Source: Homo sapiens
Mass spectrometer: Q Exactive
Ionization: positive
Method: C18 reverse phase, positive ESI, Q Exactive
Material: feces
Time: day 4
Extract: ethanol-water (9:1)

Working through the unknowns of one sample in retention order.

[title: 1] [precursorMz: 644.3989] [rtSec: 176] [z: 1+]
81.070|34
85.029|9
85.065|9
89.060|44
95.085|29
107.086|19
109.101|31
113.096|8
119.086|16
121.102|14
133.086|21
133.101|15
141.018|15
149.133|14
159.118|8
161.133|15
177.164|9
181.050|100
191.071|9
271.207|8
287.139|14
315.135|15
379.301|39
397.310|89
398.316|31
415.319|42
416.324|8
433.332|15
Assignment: Tentative composition C33H58NO11+. A better scan would help confirm this. (p = 0.50).
Fragment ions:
  433.332 C27H45O4+
  271.207 C19H27O+
  191.071 C11H11O3+
  181.050 C9H9O4+
  177.164 C13H21+
  161.133 C12H17+
  159.118 C12H15+
  149.133 C11H17+
  141.018 C6H5O4+
  133.101 C10H13+
  133.086 C6H13O3+
  121.102 C9H13+
  119.086 C9H11+
  113.096 C7H13O+
  109.101 C8H13+
  107.086 C8H11+
  95.085 C7H11+
  89.060 C4H9O2+
  85.065 C5H9O+
  85.029 C4H5O2+
  81.070 C6H9+

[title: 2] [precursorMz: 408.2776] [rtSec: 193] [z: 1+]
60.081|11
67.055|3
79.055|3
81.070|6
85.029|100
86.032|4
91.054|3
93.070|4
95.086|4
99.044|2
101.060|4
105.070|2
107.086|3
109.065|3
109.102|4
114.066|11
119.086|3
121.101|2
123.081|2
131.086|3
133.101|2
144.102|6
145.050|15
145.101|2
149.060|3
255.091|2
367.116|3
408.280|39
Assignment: Ion C23H38NO5+, likely [M+H]+ of C23H37NO5; structure open. (p = 0.74).
Fragment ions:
  145.050 C6H9O4+
  144.102 C7H14NO2+
  95.086 C7H11+
  93.070 C7H9+
  85.029 C4H5O2+
  81.070 C6H9+
  60.081 C3H10N+

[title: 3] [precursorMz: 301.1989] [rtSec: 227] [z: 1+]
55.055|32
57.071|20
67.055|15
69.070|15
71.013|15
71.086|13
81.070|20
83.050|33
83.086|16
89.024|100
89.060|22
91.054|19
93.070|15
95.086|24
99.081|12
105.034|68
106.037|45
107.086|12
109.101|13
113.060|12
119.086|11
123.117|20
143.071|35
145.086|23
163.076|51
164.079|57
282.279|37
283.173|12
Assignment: By mass alone: 123.117 C9H15+, 119.086 C9H11+, 109.101 C8H13+, 107.086 C8H11+, 99.081 C6H11O+, 95.086 C7H11+, 93.070 C7H9+, 91.054 C7H7+, 89.060 C4H9O2+, 89.024 C3H5O3+, 83.086 C6H11+, 83.050 C5H7O+, 81.070 C6H9+, 71.086 C5H11+, 71.013 C3H3O2+, 69.070 C5H9+, 67.055 C5H7+, 57.071 C4H9+, 55.055 C4H7+. No formula scored well. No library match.

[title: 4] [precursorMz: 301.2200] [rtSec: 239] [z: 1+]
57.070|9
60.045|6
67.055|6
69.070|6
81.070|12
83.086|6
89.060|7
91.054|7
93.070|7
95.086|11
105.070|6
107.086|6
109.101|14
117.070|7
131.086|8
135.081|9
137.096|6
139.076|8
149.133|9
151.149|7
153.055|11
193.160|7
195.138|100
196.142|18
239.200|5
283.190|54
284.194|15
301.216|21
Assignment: By mass alone: 151.149 C11H19+, 109.101 C8H13+, 95.086 C7H11+, 93.070 C7H9+, 91.054 C7H7+, 89.060 C4H9O2+, 83.086 C6H11+, 81.070 C6H9+, 69.070 C5H9+, 67.055 C5H7+, 60.045 C2H6NO+, 57.070 C4H9+. No formula scored well. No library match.

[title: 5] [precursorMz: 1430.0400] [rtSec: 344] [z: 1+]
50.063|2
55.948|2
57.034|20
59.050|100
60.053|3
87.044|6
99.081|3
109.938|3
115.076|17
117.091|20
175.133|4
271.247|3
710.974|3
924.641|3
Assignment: By mass alone: 87.044 C4H7O2+, 59.050 C3H7O+, 57.034 C3H5O+. No formula scored well. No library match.

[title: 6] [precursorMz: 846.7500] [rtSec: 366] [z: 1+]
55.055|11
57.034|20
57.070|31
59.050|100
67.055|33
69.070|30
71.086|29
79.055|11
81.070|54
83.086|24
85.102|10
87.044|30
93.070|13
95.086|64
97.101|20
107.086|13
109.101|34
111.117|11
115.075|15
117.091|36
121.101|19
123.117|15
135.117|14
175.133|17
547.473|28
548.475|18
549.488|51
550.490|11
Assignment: Tentative composition C53H100NO6+.
Fragment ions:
  549.488 C35H65O4+
  547.473 C35H63O4+
  175.133 C9H19O3+
  135.117 C10H15+
  123.117 C9H15+
  121.101 C9H13+
  117.091 C6H13O2+
  115.075 C6H11O2+
  111.117 C8H15+
  109.101 C8H13+
  107.086 C8H11+
  97.101 C7H13+
  95.086 C7H11+
  93.070 C7H9+
  87.044 C4H7O2+
  85.102 C6H13+
  83.086 C6H11+
  81.070 C6H9+
  79.055 C6H7+
  71.086 C5H11+
  69.070 C5H9+
  67.055 C5H7+
  59.050 C3H7O+
  57.070 C4H9+
  57.034 C3H5O+
  55.055 C4H7+

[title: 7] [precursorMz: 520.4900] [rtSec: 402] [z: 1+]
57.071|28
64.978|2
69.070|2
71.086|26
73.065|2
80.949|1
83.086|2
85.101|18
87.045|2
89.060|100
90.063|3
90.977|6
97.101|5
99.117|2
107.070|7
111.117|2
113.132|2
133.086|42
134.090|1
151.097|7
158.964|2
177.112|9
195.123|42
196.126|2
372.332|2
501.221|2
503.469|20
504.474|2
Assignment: By mass alone: 107.070 C4H11O3+, 89.060 C4H9O2+, 85.101 C6H13+, 71.086 C5H11+, 57.071 C4H9+. No formula scored well. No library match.

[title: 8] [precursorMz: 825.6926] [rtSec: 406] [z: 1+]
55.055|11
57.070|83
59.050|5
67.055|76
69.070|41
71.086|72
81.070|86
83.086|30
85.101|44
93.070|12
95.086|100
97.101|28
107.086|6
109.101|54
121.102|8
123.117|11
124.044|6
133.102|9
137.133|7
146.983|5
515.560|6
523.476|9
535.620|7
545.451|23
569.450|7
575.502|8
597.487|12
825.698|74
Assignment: Tentative composition C51H94NaO6+. (p = 0.74).
Fragment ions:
  825.698 precursor
  597.487 C37H66NaO4+
  535.620 C38H79+
  523.476 C33H63O4+
  137.133 C10H17+
  133.102 C10H13+
  123.117 C9H15+
  121.102 C9H13+
  109.101 C8H13+
  107.086 C8H11+
  97.101 C7H13+
  95.086 C7H11+
  93.070 C7H9+
  85.101 C6H13+
  83.086 C6H11+
  81.070 C6H9+
  71.086 C5H11+
  69.070 C5H9+
  67.055 C5H7+
  59.050 C3H7O+
  57.070 C4H9+
  55.055 C4H7+
